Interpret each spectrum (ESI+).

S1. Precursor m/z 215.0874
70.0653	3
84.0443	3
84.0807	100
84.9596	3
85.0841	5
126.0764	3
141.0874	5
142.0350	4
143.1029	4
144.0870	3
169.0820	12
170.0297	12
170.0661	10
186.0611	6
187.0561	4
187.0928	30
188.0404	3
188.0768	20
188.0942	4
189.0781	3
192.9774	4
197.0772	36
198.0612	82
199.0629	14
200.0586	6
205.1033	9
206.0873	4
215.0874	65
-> Losses from the precursor: NH3 to 198.0612, H2O to 197.0772, HCN to 188.0768, CO to 187.0928. Retention 13 s.

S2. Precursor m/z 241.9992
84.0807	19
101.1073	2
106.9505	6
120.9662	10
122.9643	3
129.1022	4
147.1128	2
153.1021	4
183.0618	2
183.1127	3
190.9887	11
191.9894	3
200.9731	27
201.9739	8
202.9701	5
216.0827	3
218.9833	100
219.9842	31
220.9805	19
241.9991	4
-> Likely inorganic or metal-containing ion. (p = 0.80). Retention 13 s.

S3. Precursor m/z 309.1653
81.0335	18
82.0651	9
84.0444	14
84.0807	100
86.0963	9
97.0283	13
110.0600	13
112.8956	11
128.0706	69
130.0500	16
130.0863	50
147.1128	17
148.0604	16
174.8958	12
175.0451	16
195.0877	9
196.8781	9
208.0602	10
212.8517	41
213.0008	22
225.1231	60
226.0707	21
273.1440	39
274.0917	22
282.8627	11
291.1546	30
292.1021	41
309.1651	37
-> [M+H]+ of C12H24N2O7, probably fructosyl-lysine, NC(CCCCNCC(=O)C(O)C(O)C(O)CO)C(=O)O. Likely class: Carboxylic acids and derivatives. (p = 0.75). Retention 14 s.
Structure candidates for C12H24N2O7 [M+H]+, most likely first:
  fructosyl-lysine, NC(CCCCNCC(=O)C(O)C(O)C(O)CO)C(=O)O (0.75)
  none of these (0.25)
Peak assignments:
  m/z 81.0335 C5H5O+
  m/z 82.0651 C5H8N+
  m/z 84.0444 C4H6NO+
  m/z 84.0807 C5H10N+
  m/z 86.0963 C5H12N+
  m/z 97.0283 C5H5O2+
  m/z 110.0600 C6H8NO+
  m/z 128.0706 C6H10NO2+
  m/z 130.0500 C5H8NO3+
  m/z 130.0863 C6H12NO2+
  m/z 147.1128 C6H15N2O2+
  m/z 148.0604 C5H10NO4+
  m/z 225.1231 C11H17N2O3+ (loss of CH8O4)
  m/z 273.1440 C12H21N2O5+ (loss of 2 H2O)
  m/z 291.1546 C12H23N2O6+ (loss of H2O)
  m/z 309.1651 C12H25N2O7+ (precursor)

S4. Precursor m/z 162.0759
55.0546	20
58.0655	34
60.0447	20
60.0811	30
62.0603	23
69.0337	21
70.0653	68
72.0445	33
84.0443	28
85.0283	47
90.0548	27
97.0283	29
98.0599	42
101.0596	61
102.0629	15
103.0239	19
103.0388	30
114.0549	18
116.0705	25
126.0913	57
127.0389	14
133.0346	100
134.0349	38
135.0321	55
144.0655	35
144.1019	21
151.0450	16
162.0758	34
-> Likely formula C6H11NO4 ([M+H]+, ion C6H12NO4+). (p = 0.74). Retention 15 s.
Peak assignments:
  m/z 55.0546 C4H7+
  m/z 58.0655 C3H8N+
  m/z 60.0447 C2H6NO+
  m/z 60.0811 C3H10N+
  m/z 62.0603 C2H8NO+
  m/z 69.0337 C4H5O+ (loss of C2H7NO3)
  m/z 70.0653 C4H8N+ (loss of C2H4O4)
  m/z 72.0445 C3H6NO+ (loss of C3H6O3)
  m/z 84.0443 C4H6NO+ (loss of C2H6O3)
  m/z 85.0283 C4H5O2+ (loss of C2H7NO2)
  m/z 90.0548 C3H8NO2+ (loss of C3H4O2)
  m/z 97.0283 C5H5O2+ (loss of CH7NO2)
  m/z 98.0599 C5H8NO+ (loss of CH2O2 + H2O)
  m/z 101.0596 C5H9O2+ (loss of CH3NO2)
  m/z 103.0388 C4H7O3+ (loss of C2H5NO)
  m/z 114.0549 C5H8NO2+ (loss of CH4O2)
  m/z 116.0705 C5H10NO2+ (loss of CH2O2)
  m/z 127.0389 C6H7O3+ (loss of H2O + NH3)
  m/z 144.0655 C6H10NO3+ (loss of H2O)
  m/z 162.0758 C6H12NO4+ (precursor)

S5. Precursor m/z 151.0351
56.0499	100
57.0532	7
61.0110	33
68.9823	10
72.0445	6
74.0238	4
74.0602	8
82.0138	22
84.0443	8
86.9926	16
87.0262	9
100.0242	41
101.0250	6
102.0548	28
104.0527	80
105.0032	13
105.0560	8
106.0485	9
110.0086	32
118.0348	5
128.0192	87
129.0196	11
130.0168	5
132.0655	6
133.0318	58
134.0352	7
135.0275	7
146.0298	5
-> Reads as magnesium adduct ion (MgC5H7N2O2+). This scan alone may not settle the call. (p = 0.77). Retention 15 s.

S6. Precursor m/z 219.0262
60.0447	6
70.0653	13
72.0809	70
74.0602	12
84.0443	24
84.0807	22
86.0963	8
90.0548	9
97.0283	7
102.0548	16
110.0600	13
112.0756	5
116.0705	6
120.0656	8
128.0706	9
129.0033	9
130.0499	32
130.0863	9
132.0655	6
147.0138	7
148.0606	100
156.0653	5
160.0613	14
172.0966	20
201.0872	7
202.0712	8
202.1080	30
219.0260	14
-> Fragments with one fitting formula: 130.0499 C5H8NO3+, 102.0548 C4H8NO2+, 97.0283 C5H5O2+, 90.0548 C3H8NO2+, 84.0443 C4H6NO+, 74.0602 C3H8NO+, 70.0653 C4H8N+, 60.0447 C2H6NO+. Retention 16 s.

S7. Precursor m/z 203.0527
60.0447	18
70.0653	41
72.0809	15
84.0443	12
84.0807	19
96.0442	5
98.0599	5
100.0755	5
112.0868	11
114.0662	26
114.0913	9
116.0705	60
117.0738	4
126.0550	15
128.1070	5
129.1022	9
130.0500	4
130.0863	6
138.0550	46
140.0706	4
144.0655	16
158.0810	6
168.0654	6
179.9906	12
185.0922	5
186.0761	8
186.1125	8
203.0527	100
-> Fragments with one fitting formula: 138.0550 C7H8NO2+, 130.0500 C5H8NO3+, 126.0550 C6H8NO2+, 98.0599 C5H8NO+, 96.0442 C5H6NO+, 84.0443 C4H6NO+, 60.0447 C2H6NO+. Retention 16 s.

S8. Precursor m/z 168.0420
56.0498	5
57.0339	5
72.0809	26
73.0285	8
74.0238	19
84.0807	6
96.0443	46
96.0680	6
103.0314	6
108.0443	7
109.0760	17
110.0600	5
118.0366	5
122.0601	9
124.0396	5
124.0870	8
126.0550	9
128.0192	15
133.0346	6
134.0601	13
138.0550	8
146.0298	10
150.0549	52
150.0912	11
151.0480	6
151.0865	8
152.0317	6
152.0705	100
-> Composition C6H11KNO2+; not identified further. This ion alone may not settle the call. Retention 17 s.
